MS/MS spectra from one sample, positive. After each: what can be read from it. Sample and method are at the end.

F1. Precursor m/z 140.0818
Main peaks, over 15% | 70.0659 [C4H8N+ (C2H2N2O lost)] / 112.0396 / 112.0870 [C5H10N3+ (CO lost)] / 140.0816 [C6H10N3O+ (precursor)]
Other peaks, up to 15% | 55.0549 / 56.0502 [C3H6N+ (C3H4N2O lost)] / 67.0548 [C5H7+ (CH3N3O lost)] / 71.0609 / 78.0345 [C5H4N+ (CH6N2O lost)] / 84.0815 [C5H10N+ (CN2O lost)] / 94.0656 / 95.0610 [C5H7N2+ (CH3NO lost)] / 111.9687 / 112.0758 / 122.0605 / 123.0916
Interpretation: C6H10N3O+; most likely C6H9N3O as [M+H]+. No structure assigned. Confidence 0.89. The spectrum may be mixed. Eluted at 1.6 min. CE 40.

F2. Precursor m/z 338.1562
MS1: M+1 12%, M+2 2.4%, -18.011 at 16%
Main peaks, over 15% | 70.0659 [C4H8N+] / 110.0602 [C6H8NO+] / 113.0714 [C5H9N2O+] / 114.0551 [C5H8NO2+] / 122.0237 [C6H4NO2+] / 159.0765 [C6H11N2O3+] / 171.0764 [C7H11N2O3+] / 176.1032 [C6H14N3O3+] / 237.0867 / 254.1137 [C11H16N3O4+ (CH8O4 lost)] / 267.0972 / 285.1079 [C12H17N2O6+ (2 H2O + NH3 lost)] / 303.1184 [C12H19N2O7+ (H2O + NH3 lost)] / 320.1449 [C12H22N3O7+ (H2O lost)]
Other peaks, up to 15% | 69.0341 [C4H5O+] / 72.0817 [C4H10N+] / 81.0342 [C5H5O+] / 82.0660 [C5H8N+] / 84.0814 [C5H10N+] / 85.0288 [C4H5O2+] / 96.0451 [C5H6NO+] / 97.0291 [C5H5O2+] / 100.0762 [C5H10NO+] / 112.0398 [C5H6NO2+] / 116.0710 [C5H10NO2+] / 125.0713 [C6H9N2O+] / 128.0711 [C6H10NO2+] / 143.0578 / 152.0341 [C7H6NO3+] / 188.1034 [C7H14N3O3+] / 193.0974 [C10H13N2O2+] / 194.0812 [C10H12NO3+] / 257.1134 [C11H17N2O5+ (CH7NO3 lost)] / 284.1239 [C12H18N3O5+ (3 H2O lost)] / 302.1358 [C12H20N3O6+ (2 H2O lost)] / 338.1546 [C12H24N3O8+ (precursor)]
Interpretation: C12H24N3O8+; most likely C12H23N3O8 as [M+H]+. No structure assigned. Confidence 0.98. Eluted at 1.0 min. CE 40.
Structure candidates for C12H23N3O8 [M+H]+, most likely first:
NC(=O)NCCCC(NCC(=O)C(O)C(O)C(O)CO)C(=O)O (in silico), p=12%
NC(=O)NCCCC(NCC1(O)OC(CO)C(O)C1O)C(=O)O (in silico), p=3%
something else, p=85%

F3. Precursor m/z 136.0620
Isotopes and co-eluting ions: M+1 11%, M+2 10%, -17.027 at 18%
Main peaks, over 15% | 94.0404 [C4H4N3+ (CH2N2 lost)] / 110.0353 / 119.0354 [C5H3N4+ (NH3 lost)]
Other peaks, up to 15% | 55.0298 [C2H3N2+ (C3H3N3 lost)] / 67.0297 / 82.0405 [C3H4N3+ (C2H2N2 lost)] / 112.0505 / 128.0453 / 136.0622 [C5H6N5+ (precursor)]
Interpretation: The ion is C5H6N5+. Likely class: Imidazopyrimidines. Confidence 1.00. Eluted at 1.6 min. CE 40.

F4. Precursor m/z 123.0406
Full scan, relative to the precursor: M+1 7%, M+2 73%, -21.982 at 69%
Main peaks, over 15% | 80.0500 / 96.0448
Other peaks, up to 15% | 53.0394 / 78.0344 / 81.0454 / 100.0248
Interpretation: Probably not a sample metabolite as such: magnesium adduct ion, MgC4H7N2O+. This scan alone may not settle the call. Confidence 0.80. Eluted at 0.9 min. CE 40.

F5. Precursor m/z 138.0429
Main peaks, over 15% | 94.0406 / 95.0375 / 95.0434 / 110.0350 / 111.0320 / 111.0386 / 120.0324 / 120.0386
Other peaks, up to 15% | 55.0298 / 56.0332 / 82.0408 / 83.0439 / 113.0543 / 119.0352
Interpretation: By mass alone: 110.0350 C4H4N3O+, 55.0298 C2H3N2+. The spectrum may be mixed. Eluted at 1.5 min. CE 40.

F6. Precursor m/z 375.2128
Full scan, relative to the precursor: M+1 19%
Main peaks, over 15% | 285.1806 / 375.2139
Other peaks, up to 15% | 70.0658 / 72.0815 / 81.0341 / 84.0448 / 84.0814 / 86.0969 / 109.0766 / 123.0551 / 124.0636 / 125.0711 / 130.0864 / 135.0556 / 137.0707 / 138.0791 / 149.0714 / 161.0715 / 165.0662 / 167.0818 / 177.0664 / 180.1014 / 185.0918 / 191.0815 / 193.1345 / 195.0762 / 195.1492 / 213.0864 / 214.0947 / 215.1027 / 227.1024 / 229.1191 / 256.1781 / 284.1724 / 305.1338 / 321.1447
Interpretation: Mass differences fit C6H12O6 to 195.1492. Formula candidates: C17H31N2O7+ 0.66. If right, neutral C17H30N2O7, [M+H]+. Under C17H31N2O7+: fragment formulas: 285.1806 C14H25N2O4+, 284.1724 C11H26NO7+, 229.1191 C10H17N2O4+, 227.1024 C10H15N2O4+, 215.1027 C9H15N2O4+, 195.1492 C11H19N2O+, 193.1345 C11H17N2O+, 191.0815 C10H11N2O2+, 185.0918 C8H13N2O3+, 177.0664 C9H9N2O2+, 167.0818 C8H11N2O2+, 165.0662 C8H9N2O2+, 161.0715 C9H9N2O+, 149.0714 C8H9N2O+, 137.0707 C7H9N2O+, 135.0556 C7H7N2O+, 130.0864 C6H12NO2+, 125.0711 C6H9N2O+, 123.0551 C6H7N2O+, 109.0766 C6H9N2+, 86.0969 C5H12N+, 84.0814 C5H10N+, 84.0448 C4H6NO+, 81.0341 C5H5O+, 72.0815 C4H10N+, 70.0658 C4H8N+. Eluted at 1.6 min. CE 40.

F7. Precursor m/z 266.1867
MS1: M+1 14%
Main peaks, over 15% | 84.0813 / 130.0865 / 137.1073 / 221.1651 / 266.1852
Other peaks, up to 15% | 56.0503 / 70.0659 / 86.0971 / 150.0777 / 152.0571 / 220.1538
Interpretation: Mass differences fit CH3NO to 221.1651. Formula candidates: C14H24N3O2+ 0.74. If right, neutral C14H23N3O2, [M+H]+. Under C14H24N3O2+: fragment formulas: 221.1651 C13H21N2O+, 137.1073 C8H13N2+, 130.0865 C6H12NO2+, 86.0971 C5H12N+, 84.0813 C5H10N+. Eluted at 1.3 min. CE 40.

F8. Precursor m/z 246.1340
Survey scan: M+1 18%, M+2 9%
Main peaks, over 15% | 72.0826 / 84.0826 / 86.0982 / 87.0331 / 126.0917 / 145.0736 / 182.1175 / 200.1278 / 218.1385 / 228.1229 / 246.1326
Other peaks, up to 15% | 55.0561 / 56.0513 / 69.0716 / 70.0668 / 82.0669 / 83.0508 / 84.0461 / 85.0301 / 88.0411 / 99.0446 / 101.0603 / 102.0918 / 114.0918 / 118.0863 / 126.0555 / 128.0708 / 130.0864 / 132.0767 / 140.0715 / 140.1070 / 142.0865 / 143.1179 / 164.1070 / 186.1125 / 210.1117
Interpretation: Mass differences fit CH2O2 + H2O to 182.1175, C5H8O4 to 114.0918. By mass alone: 140.0715 C7H10NO2+, 126.0555 C6H8NO2+, 118.0863 C5H12NO2+, 114.0918 C6H12NO+, 102.0918 C5H12NO+, 101.0603 C5H9O2+, 99.0446 C5H7O2+. Eluted at 1.3 min. CE 40.

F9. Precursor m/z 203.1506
Main peaks, over 15% | 70.0659 [C4H8N+] / 71.0611 [C3H7N2+] / 84.0450 [C4H6NO+] / 84.0815 [C5H10N+] / 88.0874 [C3H10N3+] / 96.0449 [C5H6NO+] / 98.0603 [C5H8NO+] / 116.0712 [C5H10NO2+ (C3H9N3 lost)] / 126.0551 / 138.0551 / 140.0708 / 144.0661 / 158.0819 / 158.1291 [C7H16N3O+ (CH3NO lost)] / 186.0761 / 203.1508 [C8H19N4O2+ (precursor)]
Other peaks, up to 15% | 56.0503 [C3H6N+] / 60.0453 [C2H6NO+] / 72.0814 [C4H10N+] / 86.0606 [C4H8NO+] / 95.0608 [C5H7N2+] / 97.0289 [C5H5O2+] / 109.0289 [C6H5O2+ (C2H14N4 lost)] / 112.0761 [C6H10NO+ (C2H9N3O lost)] / 114.0666 [C4H8N3O+ (C4H11NO lost)] / 115.0872 [C5H11N2O+ (C3H8N2O lost)] / 125.0715 [C6H9N2O+ (C2H10N2O lost)] / 130.0867 [C6H12NO2+ (C2H7N3 lost)] / 132.0656 / 133.0970 [C5H13N2O2+ (C3H6N2 lost)] / 143.0193 / 158.0927 [C6H12N3O2+ (C2H7N lost)] / 167.0809 / 168.0657 / 172.1083 [C7H14N3O2+ (CH5N lost)] / 185.0923
Interpretation: C8H19N4O2+; most likely C8H18N4O2 as [M+H]+. No structure assigned. Likely class: Carboxylic acids and derivatives. Confidence 0.74. The spectrum may be mixed. Eluted at 0.8 min. CE 40.
Structure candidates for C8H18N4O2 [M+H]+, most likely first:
Symmetric dimethylarginine, CN=C(NC)NCCCC(N)C(=O)O, p=27%
something else, p=73%

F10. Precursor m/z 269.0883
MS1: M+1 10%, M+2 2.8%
Main peaks, over 15% | 136.0620 / 137.0463 [C5H5N4O+ from *n1cnc2c(=O)nc[nH]c21] / 137.0661
Other peaks, up to 15% | 84.0814 / 153.0407 [C5H5N4O2+]
Interpretation: Likely Inosine, O=c1nc[nH]c2c1ncn2C1OC(CO)C(O)C1O (C10H12N4O5, [M+H]+). Likely class: Purine nucleosides. Confidence 0.89. Eluted at 1.4 min. CE 40.
Structure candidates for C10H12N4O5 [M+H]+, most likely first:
Inosine, O=c1nc[nH]c2c1ncn2C1OC(CO)C(O)C1O, p=89%
something else, p=11%

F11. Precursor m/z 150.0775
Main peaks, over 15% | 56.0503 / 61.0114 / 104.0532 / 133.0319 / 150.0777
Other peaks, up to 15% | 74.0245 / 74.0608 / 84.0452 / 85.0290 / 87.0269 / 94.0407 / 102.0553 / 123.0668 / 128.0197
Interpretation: Likely CNc1ncnc2nc[nH]c12 (C6H7N5, [M+H]+). The spectrum may be mixed. Eluted at 1.2 min. CE 40.

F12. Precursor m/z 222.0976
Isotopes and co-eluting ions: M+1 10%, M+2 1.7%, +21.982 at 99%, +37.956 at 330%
Main peaks, over 15% | 84.0451 [C4H6NO+] / 96.0450 [C5H6NO+] / 98.0605 [C5H8NO+] / 102.0554 [C4H8NO2+] / 126.0552 [C6H8NO2+ (C2H8O4 lost)] / 131.0578 / 138.0552 [C7H8NO2+ (CH8O4 lost)] / 140.0708 [C7H10NO2+ (CH6O4 lost)] / 144.0656 [C6H10NO3+ (C2H6O3 lost)] / 158.0813 [C7H12NO3+ (CH2O2 + H2O lost)] / 168.0658 [C8H10NO3+ (3 H2O lost)] / 176.0938 / 186.0767 [C8H12NO4+ (2 H2O lost)] / 204.0864 [C8H14NO5+ (H2O lost)]
Other peaks, up to 15% | 56.0503 [C3H6N+] / 60.0452 [C2H6NO+] / 68.0503 [C4H6N+] / 69.0342 [C4H5O+] / 70.0658 [C4H8N+] / 72.0450 [C3H6NO+] / 74.0607 [C3H8NO+] / 84.0813 [C5H10N+] / 86.0604 [C4H8NO+] / 87.0320 / 90.0557 [C3H8NO2+] / 95.0609 / 97.0290 [C5H5O2+] / 104.1075 [C5H14NO+] / 112.0764 [C6H10NO+] / 122.0606 [C7H8NO+] / 128.0708 [C6H10NO2+ (C2H6O4 lost)] / 140.0819 / 178.0986 / 189.0361 / 199.0202 / 222.0961 [C8H16NO6+ (precursor)]
Interpretation: [M+H]+ of C8H15NO6; probably N-acetylglucosamine, CC(=O)NC1C(O)OC(CO)C(O)C1O or a near isomer. Likely class: Organooxygen compounds. Confidence 0.70. Eluted at 1.0 min. CE 40.

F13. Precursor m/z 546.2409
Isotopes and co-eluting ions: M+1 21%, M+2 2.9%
Main peaks, over 15% | 86.0970 [C5H12N+] / 88.0399 [C3H6NO2+] / 137.0459 / 230.1392 [C11H20NO4+] / 258.1333 / 276.1443 [C12H22NO6+] / 294.1541
Other peaks, up to 15% | 69.0341 / 70.0659 / 85.0290 [C4H5O2+] / 87.0321 / 97.0290 [C5H5O2+] / 98.0968 [C6H12N+] / 112.0397 [C5H6NO2+] / 127.0392 [C6H7O3+] / 128.1075 [C7H14NO+] / 132.1020 [C6H14NO2+] / 143.0580 / 144.1023 [C7H14NO2+] / 161.0686 / 210.1123 / 212.1273 / 248.1499 [C11H22NO5+] / 277.1461
Interpretation: Best ion formula, uncertain: C22H36N5O11+. This spectrum alone may not be enough to confirm it. Confidence 0.69. Eluted at 1.5 min. CE 40.
Structure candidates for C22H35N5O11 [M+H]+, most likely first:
CC(C)C(NC(=O)C(N)CC(=O)O)C(=O)N1CCCC1C(=O)NC(CO)C(=O)NC(CCC(=O)O)C(=O)O (in silico), p=14%
something else, p=86%

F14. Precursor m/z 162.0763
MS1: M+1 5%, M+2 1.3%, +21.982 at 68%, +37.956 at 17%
Main peaks, over 15% | 56.0503 [C3H6N+] / 60.0815 [C3H10N+] / 70.0659 [C4H8N+ (C2H4O4 lost)] / 74.0608 [C3H8NO+ (C3H4O3 lost)] / 79.0219 / 84.0449 [C4H6NO+ (C2H6O3 lost)] / 84.9604 / 85.0289 [C4H5O2+ (C2H7NO2 lost)] / 97.0291 [C5H5O2+ (CH7NO2 lost)] / 98.0606 [C5H8NO+ (CH2O2 + H2O lost)] / 102.0555 [C4H8NO2+ (C2H4O2 lost)] / 102.0917 / 103.0393 [C4H7O3+ (C2H5NO lost)] / 116.0709 [C5H10NO2+ (CH2O2 lost)] / 120.0660 [C4H10NO3+ (C2H2O lost)] / 144.0656 [C6H10NO3+ (H2O lost)] / 162.0768 [C6H12NO4+ (precursor)]
Other peaks, up to 15% | 55.0551 [C4H7+] / 57.0342 [C3H5O+] / 58.0658 [C3H8N+] / 60.0452 [C2H6NO+] / 69.0342 [C4H5O+ (C2H7NO3 lost)] / 72.0451 [C3H6NO+ (C3H6O3 lost)] / 73.0291 [C3H5O2+ (C3H7NO2 lost)] / 86.0608 [C4H8NO+ (C2H4O3 lost)] / 87.0447 [C4H7O2+ (C2H5NO2 lost)] / 96.0449 [C5H6NO+ (CH6O3 lost)] / 98.0969 / 115.0390 [C5H7O3+ (CH5NO lost)] / 116.1075 / 126.0554 [C6H8NO2+ (2 H2O lost)] / 126.0915 / 127.0394 [C6H7O3+ (H2O + NH3 lost)] / 130.0500 [C5H8NO3+ (CH4O lost)] / 134.0364 / 145.0497 [C6H9O4+ (NH3 lost)]
Interpretation: The ion is C6H12NO4+. This scan alone may not settle the call. Confidence 0.98. Eluted at 0.9 min. CE 40.
Structure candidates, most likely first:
3-amino-3-deoxy-glucopyranose, NC1C(O)C(O)OC(CO)C1O as [M+H-H2O]+, p=6%
6-(aminomethyl)oxane-2,3,4,5-tetrol, NCC1OC(O)C(O)C(O)C1O as [M+H-H2O]+, p=4%
8-oxa-6-azabicyclo[3.2.1]octane-2,3,4-triol, OC1C2CNC(O2)C(O)C1O as [M+H]+, p=4%
4-deoxy-4-amino-beta-glucose, NC1C(CO)OC(O)C(O)C1O as [M+H-H2O]+, p=3%
Glucosamine, NC1C(O)OC(CO)C(O)C1O as [M+H-H2O]+, p=3%
something else, p=80%

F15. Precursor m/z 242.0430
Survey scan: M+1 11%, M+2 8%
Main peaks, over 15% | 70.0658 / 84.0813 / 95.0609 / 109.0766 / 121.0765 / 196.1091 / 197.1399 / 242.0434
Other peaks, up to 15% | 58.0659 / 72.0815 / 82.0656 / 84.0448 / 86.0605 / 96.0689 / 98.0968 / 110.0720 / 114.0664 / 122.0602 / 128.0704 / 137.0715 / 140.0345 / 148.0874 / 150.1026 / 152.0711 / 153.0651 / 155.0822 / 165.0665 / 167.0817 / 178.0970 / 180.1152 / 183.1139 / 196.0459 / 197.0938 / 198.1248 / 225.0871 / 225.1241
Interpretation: The ion is C8H13KNO5+. This ion alone may not settle the call. Eluted at 0.9 min. CE 40.

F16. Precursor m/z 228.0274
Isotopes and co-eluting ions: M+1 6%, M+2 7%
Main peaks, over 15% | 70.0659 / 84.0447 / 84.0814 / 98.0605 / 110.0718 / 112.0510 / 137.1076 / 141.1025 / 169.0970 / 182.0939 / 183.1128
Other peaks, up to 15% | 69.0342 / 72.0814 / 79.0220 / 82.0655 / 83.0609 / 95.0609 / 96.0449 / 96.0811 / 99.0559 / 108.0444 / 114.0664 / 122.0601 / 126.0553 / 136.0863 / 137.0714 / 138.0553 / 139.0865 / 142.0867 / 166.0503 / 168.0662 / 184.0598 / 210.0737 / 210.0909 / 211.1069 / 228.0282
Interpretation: By mass alone: 112.0510 C4H6N3O+, 99.0559 C4H7N2O+, 95.0609 C5H7N2+, 84.0447 C4H6NO+, 83.0609 C4H7N2+, 72.0814 C4H10N+, 70.0659 C4H8N+, 69.0342 C4H5O+. Often a marker: 84.0447 (glutamate or glutamine fragment), 70.0659 (proline immonium); isomers are possible. Eluted at 0.9 min. CE 40.

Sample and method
Organism: Mus musculus
Instrument: ABI Sciex 5600 TripleTOF
Preparation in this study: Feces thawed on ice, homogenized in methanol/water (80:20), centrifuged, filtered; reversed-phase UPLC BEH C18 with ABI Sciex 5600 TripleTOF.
Treatment: ovariectomy plus saline injection
Material: Feces
This injection: sample source: feces; chromatography: Reversed phase; ACQUITY UPLC BEH C18 (100 x 2.1mm,1.7um)
Dataset: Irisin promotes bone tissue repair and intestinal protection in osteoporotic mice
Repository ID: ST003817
